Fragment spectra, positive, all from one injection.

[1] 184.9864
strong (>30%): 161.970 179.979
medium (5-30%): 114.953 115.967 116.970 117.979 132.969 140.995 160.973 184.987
Reads as inorganic or metal-containing ion. Confidence 0.80. Observed at 10.0 min.

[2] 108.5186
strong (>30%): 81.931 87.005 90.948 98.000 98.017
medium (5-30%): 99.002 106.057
Reads as inorganic or metal-containing ion. A better scan would help confirm this. Confidence 0.78. Observed at 10.0 min.

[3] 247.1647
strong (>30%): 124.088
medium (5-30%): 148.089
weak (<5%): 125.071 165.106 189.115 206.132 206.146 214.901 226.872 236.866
Best ion formula, uncertain: C12H19N6+. A better scan would help confirm this. Confidence 0.79. Observed at 10.0 min.
Peak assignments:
- 148.089 = C8H10N3+ (C4H9N3 lost)
- 124.088 = C6H10N3+

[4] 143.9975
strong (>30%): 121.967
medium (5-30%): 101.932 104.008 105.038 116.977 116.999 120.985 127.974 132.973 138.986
Reads as inorganic or metal-containing ion. A better scan would help confirm this. Confidence 0.55. Observed at 10.0 min.

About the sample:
MS platform: maXis
Study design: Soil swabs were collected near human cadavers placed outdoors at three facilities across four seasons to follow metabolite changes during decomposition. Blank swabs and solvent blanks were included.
Run type: blank
Method: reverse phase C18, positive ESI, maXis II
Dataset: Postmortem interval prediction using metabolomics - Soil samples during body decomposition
